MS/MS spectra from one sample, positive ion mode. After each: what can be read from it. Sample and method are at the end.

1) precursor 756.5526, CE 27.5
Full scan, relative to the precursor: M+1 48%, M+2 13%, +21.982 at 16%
86.0967  47 <C5H12N+>
184.0741  999 <C5H15NO4P+>
Annotation: C42H79NO8P+; most likely C42H78NO8P as [M+H]+. No structure assigned. Class: Glycerophospholipids. Estimated probability 0.93. Retention time: 7.9 min.

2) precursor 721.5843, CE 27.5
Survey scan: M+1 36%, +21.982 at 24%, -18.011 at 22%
86.0970  23
91.9510  88
184.0740  999 <C5H15NO4P+>
Annotation: C39H82N2O7P+; most likely C39H81N2O7P as [M+H]+. No structure assigned. Estimated probability 0.80. Retention time: 7.7 min.

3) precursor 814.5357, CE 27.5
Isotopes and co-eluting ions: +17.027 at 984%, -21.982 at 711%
59.0010  147
59.9482  161
91.9495  573
146.9823  410 <C2H5NaO4P+>
184.0742  999
424.9078  271
631.4672  645
Annotation: Ion formula C45H78NNaO8P+; adduct and structure open. Class: Glycerophospholipids. A better scan would help confirm this. Estimated probability 0.97. Retention time: 7.8 min.

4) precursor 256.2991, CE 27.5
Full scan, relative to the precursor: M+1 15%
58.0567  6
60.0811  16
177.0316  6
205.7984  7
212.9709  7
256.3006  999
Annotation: Ion formula C17H38N+; adduct and structure open. Retention time: 7.6 min.

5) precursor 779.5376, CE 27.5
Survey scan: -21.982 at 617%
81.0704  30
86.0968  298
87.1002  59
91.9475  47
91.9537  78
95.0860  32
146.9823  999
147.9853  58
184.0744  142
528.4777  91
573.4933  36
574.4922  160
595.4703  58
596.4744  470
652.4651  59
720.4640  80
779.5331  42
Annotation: Likely the lipid PC 34:3 (C42H78NO8P, [M+Na]+). The selected precursor is its M+1 isotope peak. Estimated probability 0.87. Retention time: 7.6 min.

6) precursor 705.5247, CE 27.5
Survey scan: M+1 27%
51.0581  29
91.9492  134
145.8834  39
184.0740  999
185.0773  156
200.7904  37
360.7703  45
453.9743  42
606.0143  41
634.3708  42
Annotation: Likely the lipid PC 30:1 (C38H74NO8P, [M+H]+). The selected precursor is its M+1 isotope peak. Estimated probability 0.85. Retention time: 7.6 min.

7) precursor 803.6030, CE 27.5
86.0968  132 <C5H12N+>
91.9529  71
125.0000  22
146.9823  222
184.0741  999 <C5H15NO4P+>
389.2735  21
620.4727  195 <C36H65N2O4P+•>
744.4661  32
Annotation: Tentatively the lipid SM 42:7;O2 (C47H83N2O6P, [M+H]+). Estimated probability 0.61. The spectrum may be mixed. Retention time: 7.7 min.

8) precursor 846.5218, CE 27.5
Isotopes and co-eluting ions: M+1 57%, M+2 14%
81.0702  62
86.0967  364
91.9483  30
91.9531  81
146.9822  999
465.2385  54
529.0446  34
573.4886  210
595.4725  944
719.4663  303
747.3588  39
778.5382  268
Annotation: No confident match or formula. Retention time: 7.7 min.

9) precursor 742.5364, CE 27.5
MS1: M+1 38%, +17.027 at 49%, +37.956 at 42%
91.9517  125
177.1243  74
184.0739  999 <C5H15NO4P+>
192.9597  61
192.9783  72
415.1385  70
516.5800  71
Annotation: Ion formula probably C41H77NO8P+. Class: Glycerophospholipids. Estimated probability 0.81. Retention time: 7.6 min.

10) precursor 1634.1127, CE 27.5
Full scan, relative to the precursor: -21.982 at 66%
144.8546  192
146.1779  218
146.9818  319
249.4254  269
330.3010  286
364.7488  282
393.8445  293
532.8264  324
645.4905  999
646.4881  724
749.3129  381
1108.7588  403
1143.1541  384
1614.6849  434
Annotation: Ion formula C92H160N2NaO16P2+; adduct and structure open. This ion alone may not settle the call. Some main peaks are unassigned, so the spectrum may be mixed. Retention time: 7.8 min.

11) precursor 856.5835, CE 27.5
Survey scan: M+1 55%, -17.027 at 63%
86.0968  64 <C5H12N+>
91.9538  121
183.0108  42
184.0739  999 <C5H15NO4P+>
Annotation: Likely the lipid PC 42:9 (C50H82NO8P, [M+H]+). Estimated probability 0.84. Retention time: 7.6 min.

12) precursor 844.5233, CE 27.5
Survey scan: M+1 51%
78.9233  179
86.0967  655 <C5H12N+>
91.9536  723
162.9563  999 <C2H5KO4P+>
233.1907  181 <C16H25O+>
322.9543  199
357.8011  181
571.2007  223
Annotation: Ion formula probably C46H80KNO8P+. This ion alone may not settle the call. Estimated probability 0.51. Retention time: 7.7 min.

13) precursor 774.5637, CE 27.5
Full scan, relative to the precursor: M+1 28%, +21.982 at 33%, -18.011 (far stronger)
91.9491  266
129.9076  82
158.0538  79
168.0017  74
184.0742  999 <C5H15NO4P+>
190.1415  86
235.8522  71
281.1185  78 <C18H17O3+>
383.2385  93
465.8172  79
Annotation: Likely the lipid PC 34:2;O (C42H80NO9P, [M+H]+). Estimated probability 0.80. Retention time: 8.0 min.

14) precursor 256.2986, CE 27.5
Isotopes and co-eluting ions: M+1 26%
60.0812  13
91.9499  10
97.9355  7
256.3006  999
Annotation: Ion formula probably C17H38N+. Retention time: 8.0 min.

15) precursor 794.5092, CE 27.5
86.0965  112 <C5H12N+>
91.9526  147
131.1472  48
143.9920  51
146.0442  46 <C5H8NO4+>
162.9569  173 <C2H5KO4P+>
183.8947  43
184.0741  999
185.0775  194
251.9332  45 <C3H4KNO8P+>
327.3239  56
353.4125  53
395.7060  53
640.4934  57
735.4484  51
Annotation: [M+K]+ of C42H78NO8P; a weak lead is PE-NMe(16:0/20:3(8Z,11Z,14Z)), CCCCCC=CCC=CCC=CCCCCCCC(=O)OC(COC(=O)CCCCCCCCCCCCCCC)COP(=O)(O)OCCNC or something close to it. Class: Glycerophospholipids. This ion alone may not settle the call. Estimated probability 0.52. The spectrum may be mixed. Retention time: 7.7 min.

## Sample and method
Mass spectrometer: Thermo Q Exactive Orbitrap
Run type: pooled QC
Sample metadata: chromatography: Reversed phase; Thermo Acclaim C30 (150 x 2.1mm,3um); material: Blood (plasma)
Study: Diet modulates the protective effects of dimethyl fumarate mediated by the immunometabolic neutrophil receptor HCA2 - Lipidomics
